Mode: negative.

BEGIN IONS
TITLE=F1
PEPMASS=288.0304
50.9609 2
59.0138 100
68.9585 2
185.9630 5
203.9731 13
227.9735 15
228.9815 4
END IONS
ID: Tentative formulas, best first: C11H12Cl2N3O2- (88% of fragment height). Top candidate: [M-H]- of C11H13Cl2N3O2. Assuming C11H12Cl2N3O2-: main product ions: 227.9735 C8H4Cl2N3O-, 203.9731 C6H4Cl2N3O-, 185.9630 C6H2Cl2N3-, 59.0138 C2H3O2-. The spectrum may be mixed. tR 4.2 min. Collision energy 30.

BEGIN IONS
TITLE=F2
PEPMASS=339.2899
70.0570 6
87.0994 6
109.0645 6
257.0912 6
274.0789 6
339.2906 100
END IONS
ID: Best ion formula, uncertain: C21H39O3-. tR 4.2 min. Collision energy 30.

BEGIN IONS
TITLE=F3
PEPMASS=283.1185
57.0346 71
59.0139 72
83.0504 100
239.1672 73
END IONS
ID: Composition C14H19O6-; not identified further. This scan alone may not settle the call. The spectrum may be mixed. tR 4.2 min. Collision energy 30.
Peak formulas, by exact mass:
  83.0504: C5H7O-
  59.0139: C2H3O2-
  57.0346: C3H5O-

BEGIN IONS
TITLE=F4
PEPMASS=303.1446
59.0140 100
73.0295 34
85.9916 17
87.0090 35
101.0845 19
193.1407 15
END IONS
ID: Best ion formula, uncertain: C14H23O7-. The spectrum may be mixed. tR 4.2 min. Collision energy 30.
Peak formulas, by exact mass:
  87.0090: C3H3O3-
  73.0295: C3H5O2-
  59.0140: C2H3O2-

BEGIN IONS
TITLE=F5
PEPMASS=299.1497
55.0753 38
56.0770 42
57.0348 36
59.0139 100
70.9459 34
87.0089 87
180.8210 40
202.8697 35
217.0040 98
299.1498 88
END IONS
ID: Best ion formula, uncertain: C15H23O6-. This scan alone may not settle the call. The spectrum may be mixed. tR 4.2 min. Collision energy 30.

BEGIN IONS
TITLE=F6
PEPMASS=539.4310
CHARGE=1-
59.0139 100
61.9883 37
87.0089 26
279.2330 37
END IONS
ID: Best ion formula, uncertain: C32H59O6-. This scan alone may not settle the call. tR 4.2 min. Collision energy 30.
Peak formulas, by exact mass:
  279.2330: C18H31O2-
  87.0089: C3H3O3-
  59.0139: C2H3O2-

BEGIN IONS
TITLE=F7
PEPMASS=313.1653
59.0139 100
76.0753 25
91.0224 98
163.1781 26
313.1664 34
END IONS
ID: Best ion formula, uncertain: C16H25O6-. This scan alone may not settle the call. The spectrum may be mixed. tR 4.2 min. Collision energy 30.

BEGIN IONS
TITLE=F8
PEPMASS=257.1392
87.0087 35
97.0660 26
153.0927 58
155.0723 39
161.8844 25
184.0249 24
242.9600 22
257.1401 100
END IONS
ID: Composition C13H21O5-; not identified further. This scan alone may not settle the call. The spectrum may be mixed. tR 4.2 min. Collision energy 30.
Peak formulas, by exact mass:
  257.1401: precursor
  155.0723: C8H11O3-
  153.0927: C9H13O2-
  97.0660: C6H9O-
  87.0087: C3H3O3-

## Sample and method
Species: Caenorhabditis elegans
Acquired on: Thermo Orbitrap ID-X Tribrid
Time: day 1 adult
Genotype: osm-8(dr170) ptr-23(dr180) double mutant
Method: negative mode lipidomics, C18
Material: whole worms (day 1 adults)
Medium: NGM plates with OP50, 51 mM NaCl
Run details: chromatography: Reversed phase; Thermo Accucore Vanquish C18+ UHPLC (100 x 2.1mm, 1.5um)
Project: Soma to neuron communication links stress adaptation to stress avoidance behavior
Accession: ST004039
